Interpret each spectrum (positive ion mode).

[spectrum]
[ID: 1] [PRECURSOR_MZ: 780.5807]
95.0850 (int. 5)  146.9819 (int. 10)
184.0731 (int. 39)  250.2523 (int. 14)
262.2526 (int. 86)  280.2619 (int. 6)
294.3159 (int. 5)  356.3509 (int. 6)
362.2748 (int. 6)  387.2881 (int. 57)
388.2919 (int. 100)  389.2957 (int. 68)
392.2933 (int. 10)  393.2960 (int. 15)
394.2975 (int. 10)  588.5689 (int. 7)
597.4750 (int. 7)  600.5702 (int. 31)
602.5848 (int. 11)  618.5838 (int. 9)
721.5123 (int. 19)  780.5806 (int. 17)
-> Best ion formula, uncertain: C45H81NO7P+. What was isolated is the M+2 isotope of that ion. Observed at 58.5 min.

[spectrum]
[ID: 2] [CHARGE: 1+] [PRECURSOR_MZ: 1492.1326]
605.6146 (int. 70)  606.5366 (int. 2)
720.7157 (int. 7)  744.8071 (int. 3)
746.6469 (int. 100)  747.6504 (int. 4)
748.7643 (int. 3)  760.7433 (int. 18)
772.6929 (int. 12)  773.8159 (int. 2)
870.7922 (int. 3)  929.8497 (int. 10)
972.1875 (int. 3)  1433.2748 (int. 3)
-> Best ion formula, uncertain: C82H161N2O16P2+. This ion alone may not settle the call. Some main peaks are unassigned, so the spectrum may be mixed. Observed at 59.0 min.

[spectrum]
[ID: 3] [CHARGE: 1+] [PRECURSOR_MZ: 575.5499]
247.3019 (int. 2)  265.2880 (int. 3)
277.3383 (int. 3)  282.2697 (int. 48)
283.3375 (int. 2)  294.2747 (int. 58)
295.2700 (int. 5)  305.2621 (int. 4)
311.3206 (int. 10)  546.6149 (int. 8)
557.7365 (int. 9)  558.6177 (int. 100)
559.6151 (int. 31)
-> The ion is C37H71N2O2+. A better scan would help confirm this. Some main peaks are unassigned, so the spectrum may be mixed. Observed at 60.2 min.

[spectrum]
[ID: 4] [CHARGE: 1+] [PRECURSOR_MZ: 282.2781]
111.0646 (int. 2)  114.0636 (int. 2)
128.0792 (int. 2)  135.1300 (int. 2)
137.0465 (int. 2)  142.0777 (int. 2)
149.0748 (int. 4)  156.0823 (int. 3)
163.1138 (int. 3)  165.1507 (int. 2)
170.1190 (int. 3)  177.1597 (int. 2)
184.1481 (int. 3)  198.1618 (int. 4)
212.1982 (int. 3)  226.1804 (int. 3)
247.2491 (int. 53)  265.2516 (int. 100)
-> The ion is C18H36NO+. Likely class: Fatty Acyls. A better scan would help confirm this. Observed at 60.0 min.
Peak formulas, by exact mass: 265.2516: C18H33O+ loss of NH3

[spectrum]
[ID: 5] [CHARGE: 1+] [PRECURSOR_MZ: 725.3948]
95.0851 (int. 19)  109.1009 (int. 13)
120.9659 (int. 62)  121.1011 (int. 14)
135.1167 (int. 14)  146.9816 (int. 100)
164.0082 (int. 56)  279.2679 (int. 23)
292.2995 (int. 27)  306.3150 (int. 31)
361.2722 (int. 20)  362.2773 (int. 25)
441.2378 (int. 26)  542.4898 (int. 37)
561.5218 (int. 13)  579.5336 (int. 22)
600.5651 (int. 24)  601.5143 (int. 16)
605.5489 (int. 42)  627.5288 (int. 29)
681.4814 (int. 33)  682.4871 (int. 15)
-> Fragments with one fitting formula: 135.1167 C10H15+, 121.1011 C9H13+, 109.1009 C8H13+, 95.0851 C7H11+. Observed at 59.6 min.

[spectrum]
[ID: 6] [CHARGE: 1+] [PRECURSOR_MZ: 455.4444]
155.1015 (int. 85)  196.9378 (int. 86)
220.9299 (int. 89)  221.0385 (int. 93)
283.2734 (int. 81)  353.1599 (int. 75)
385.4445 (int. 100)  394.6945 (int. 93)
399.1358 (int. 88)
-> Best ion formula, uncertain: C29H59O3+. A better scan would help confirm this. Observed at 59.8 min.

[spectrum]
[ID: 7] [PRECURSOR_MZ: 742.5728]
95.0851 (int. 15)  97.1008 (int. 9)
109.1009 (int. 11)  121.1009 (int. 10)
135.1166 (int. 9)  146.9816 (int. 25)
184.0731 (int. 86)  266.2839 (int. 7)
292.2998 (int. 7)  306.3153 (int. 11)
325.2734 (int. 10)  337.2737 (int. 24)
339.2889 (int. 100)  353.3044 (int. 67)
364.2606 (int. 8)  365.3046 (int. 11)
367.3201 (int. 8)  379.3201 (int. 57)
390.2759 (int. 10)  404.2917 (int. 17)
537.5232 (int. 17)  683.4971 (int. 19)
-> Best ion formula, uncertain: C42H81NO7P+. Observed at 59.9 min.
Peak formulas, by exact mass: 95.0851: C7H11+; 97.1008: C7H13+; 109.1009: C8H13+; 121.1009: C9H13+; 135.1166: C10H15+; 184.0731: C5H15NO4P+; 266.2839: C18H36N+; 292.2998: C20H38N+; 306.3153: C21H40N+; 325.2734: C20H37O3+; 337.2737: C21H37O3+; 339.2889: C21H39O3+; 353.3044: C22H41O3+; 364.2606: C18H39NO4P+; 365.3046: C23H41O3+; 367.3201: C23H43O3+; 379.3201: C24H43O3+; 390.2759: C20H41NO4P+; 404.2917: C21H43NO4P+; 537.5232: C35H69O3+

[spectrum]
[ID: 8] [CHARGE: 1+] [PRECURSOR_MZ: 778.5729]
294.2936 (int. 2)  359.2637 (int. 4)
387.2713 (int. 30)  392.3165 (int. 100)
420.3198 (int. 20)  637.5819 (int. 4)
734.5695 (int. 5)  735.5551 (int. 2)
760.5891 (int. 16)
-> Best ion formula, uncertain: C45H81NO7P+. Observed at 59.8 min.
Peak formulas, by exact mass: 392.3165: C24H42NO3+

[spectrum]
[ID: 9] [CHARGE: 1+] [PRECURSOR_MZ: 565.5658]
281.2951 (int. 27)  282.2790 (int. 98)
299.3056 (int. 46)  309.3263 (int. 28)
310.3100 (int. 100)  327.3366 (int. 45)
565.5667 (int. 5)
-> [M+H]+ of C36H72N2O2; probably N-[2-(hexadecanoylamino)ethyl]octadecanamide, CCCCCCCCCCCCCCCCCC(=O)NCCNC(=O)CCCCCCCCCCCCCCC or a near isomer. Likely class: Fatty Acyls. Observed at 60.3 min.
Peak formulas, by exact mass: 281.2951: C18H37N2+; 282.2790: C18H36NO+; 299.3056: C18H39N2O+; 309.3263: C20H41N2+; 310.3100: C20H40NO+; 327.3366: C20H43N2O+; 565.5667: precursor
Structure candidates for C36H72N2O2 [M+H]+, most likely first: N-[2-(hexadecanoylamino)ethyl]octadecanamide, CCCCCCCCCCCCCCCCCC(=O)NCCNC(=O)CCCCCCCCCCCCCCC 73%; something else 27%

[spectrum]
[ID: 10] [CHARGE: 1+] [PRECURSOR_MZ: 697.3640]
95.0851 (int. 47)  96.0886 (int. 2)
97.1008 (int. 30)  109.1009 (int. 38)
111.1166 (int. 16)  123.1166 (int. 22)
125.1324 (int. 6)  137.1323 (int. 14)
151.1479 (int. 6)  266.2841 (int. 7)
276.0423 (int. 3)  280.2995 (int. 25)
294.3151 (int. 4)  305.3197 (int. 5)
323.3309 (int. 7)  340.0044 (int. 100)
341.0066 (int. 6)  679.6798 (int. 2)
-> Fragments with one fitting formula: 151.1479 C11H19+, 137.1323 C10H17+, 125.1324 C9H17+, 123.1166 C9H15+, 111.1166 C8H15+, 109.1009 C8H13+, 97.1008 C7H13+, 95.0851 C7H11+. Observed at 59.4 min.

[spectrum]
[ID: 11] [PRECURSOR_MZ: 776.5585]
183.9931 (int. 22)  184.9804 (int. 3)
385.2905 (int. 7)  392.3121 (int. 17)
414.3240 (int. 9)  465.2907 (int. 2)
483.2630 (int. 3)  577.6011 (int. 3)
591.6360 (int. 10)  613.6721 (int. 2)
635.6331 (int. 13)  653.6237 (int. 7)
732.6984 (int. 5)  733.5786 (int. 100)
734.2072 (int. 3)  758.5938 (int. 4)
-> Best ion formula, uncertain: C45H79NO7P+. A better scan would help confirm this. Observed at 59.7 min.

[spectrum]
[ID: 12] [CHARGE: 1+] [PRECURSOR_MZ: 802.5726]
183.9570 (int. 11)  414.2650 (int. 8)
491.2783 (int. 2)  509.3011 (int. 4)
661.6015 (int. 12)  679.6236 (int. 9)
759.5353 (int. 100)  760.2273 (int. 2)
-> Best ion formula, uncertain: C45H82NNaO7P+. A better scan would help confirm this. Observed at 60.5 min.

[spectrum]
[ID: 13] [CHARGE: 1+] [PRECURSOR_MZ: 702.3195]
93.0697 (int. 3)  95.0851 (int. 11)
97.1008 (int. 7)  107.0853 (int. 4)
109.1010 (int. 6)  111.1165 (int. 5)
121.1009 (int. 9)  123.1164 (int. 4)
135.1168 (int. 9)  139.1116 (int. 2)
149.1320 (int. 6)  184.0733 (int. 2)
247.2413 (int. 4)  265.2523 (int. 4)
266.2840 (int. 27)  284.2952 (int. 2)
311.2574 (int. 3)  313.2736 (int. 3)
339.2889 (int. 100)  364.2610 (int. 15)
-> Fragments with one fitting formula: 149.1320 C11H17+, 135.1168 C10H15+, 121.1009 C9H13+, 109.1010 C8H13+, 97.1008 C7H13+, 95.0851 C7H11+. Observed at 59.8 min.

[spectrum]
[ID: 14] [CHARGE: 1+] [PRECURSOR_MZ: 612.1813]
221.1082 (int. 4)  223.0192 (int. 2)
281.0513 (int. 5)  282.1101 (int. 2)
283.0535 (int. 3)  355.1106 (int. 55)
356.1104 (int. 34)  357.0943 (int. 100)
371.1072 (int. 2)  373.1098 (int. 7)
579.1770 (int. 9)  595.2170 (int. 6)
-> Reads as siloxane background ion. A better scan would help confirm this. Observed at 58.7 min.

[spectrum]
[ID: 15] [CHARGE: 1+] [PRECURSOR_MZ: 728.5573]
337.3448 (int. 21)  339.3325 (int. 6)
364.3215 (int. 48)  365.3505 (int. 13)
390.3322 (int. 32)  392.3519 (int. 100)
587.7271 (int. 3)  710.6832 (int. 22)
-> Likely the lipid PE 36:1 (C41H80NO8P, [M+H-H2O]+). Observed at 59.1 min.
Peak formulas, by exact mass: 337.3448: C23H45O+; 364.3215: C23H42NO2+; 392.3519: C25H46NO2+

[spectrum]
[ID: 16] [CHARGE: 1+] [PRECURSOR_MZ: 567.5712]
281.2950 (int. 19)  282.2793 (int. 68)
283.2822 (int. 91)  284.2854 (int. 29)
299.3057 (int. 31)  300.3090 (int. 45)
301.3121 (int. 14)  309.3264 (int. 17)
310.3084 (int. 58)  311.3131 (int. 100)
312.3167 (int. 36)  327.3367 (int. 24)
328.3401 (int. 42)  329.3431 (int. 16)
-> The ion is C36H73N2O2+. What was isolated is the M+2 isotope of that ion. Observed at 60.4 min.

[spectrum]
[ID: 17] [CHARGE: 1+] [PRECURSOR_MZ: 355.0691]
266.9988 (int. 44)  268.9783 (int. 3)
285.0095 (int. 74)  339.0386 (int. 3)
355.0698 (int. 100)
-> Reads as siloxane background ion. Observed at 58.7 min.

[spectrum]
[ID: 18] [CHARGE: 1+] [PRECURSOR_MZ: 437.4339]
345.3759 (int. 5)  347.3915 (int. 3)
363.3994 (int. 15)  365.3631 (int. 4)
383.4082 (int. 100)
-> Best ion formula, uncertain: C29H57O2+. This ion alone may not settle the call. Observed at 59.8 min.

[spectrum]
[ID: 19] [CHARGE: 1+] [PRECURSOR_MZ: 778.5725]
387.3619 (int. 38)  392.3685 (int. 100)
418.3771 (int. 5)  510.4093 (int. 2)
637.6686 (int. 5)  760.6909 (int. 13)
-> The ion is C45H81NO7P+. A better scan would help confirm this. Observed at 58.7 min.

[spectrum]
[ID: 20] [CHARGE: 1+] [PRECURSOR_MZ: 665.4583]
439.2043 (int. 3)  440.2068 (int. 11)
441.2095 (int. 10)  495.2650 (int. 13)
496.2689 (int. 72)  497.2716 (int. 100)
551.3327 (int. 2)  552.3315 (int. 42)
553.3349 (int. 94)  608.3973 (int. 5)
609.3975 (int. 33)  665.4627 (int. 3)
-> Best ion formula, uncertain: C42H64O4P+. What was isolated is the M+2 isotope of that ion. Observed at 58.8 min.

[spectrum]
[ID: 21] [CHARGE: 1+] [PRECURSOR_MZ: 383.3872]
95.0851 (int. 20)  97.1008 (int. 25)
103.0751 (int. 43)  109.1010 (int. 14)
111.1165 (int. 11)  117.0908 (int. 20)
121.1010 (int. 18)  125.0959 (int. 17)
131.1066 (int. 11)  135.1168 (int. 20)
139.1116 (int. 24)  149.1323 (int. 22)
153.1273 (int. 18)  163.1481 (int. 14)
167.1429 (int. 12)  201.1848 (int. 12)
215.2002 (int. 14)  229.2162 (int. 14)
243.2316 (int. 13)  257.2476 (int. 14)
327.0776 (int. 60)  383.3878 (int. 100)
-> C25H51O2+; most likely C25H50O2 as [M+H]+. No structure assigned. Likely class: Fatty Acyls. Observed at 59.8 min.
Peak formulas, by exact mass: 95.0851: C7H11+; 97.1008: C7H13+; 103.0751: C5H11O2+; 109.1010: C8H13+; 111.1165: C8H15+; 117.0908: C6H13O2+; 121.1010: C9H13+; 125.0959: C8H13O+; 131.1066: C7H15O2+; 135.1168: C10H15+; 139.1116: C9H15O+; 149.1323: C11H17+; 153.1273: C10H17O+; 163.1481: C12H19+; 167.1429: C11H19O+; 201.1848: C12H25O2+; 215.2002: C13H27O2+; 229.2162: C14H29O2+; 243.2316: C15H31O2+; 257.2476: C16H33O2+; 383.3878: precursor
Structure candidates for C25H50O2 [M+H]+, most likely first: Methyl tetracosanoate, CCCCCCCCCCCCCCCCCCCCCCCC(=O)OC 38%; something else 62%

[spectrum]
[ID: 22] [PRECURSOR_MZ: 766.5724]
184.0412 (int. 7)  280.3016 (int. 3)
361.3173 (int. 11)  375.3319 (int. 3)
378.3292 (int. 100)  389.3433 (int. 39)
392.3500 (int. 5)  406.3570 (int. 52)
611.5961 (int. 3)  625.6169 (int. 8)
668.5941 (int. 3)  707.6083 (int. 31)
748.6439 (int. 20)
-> Best ion formula, uncertain: C44H81NO7P+. A better scan would help confirm this. Observed at 59.2 min.

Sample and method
Source: Homo sapiens
Instrument: LTQ Orbitrap Velos
This injection: material: Calu-3 2B4 cells; treatment: MERS-CoV delta4b mutant infection; method: lipidomics, positive mode; time: 7 hours
Project: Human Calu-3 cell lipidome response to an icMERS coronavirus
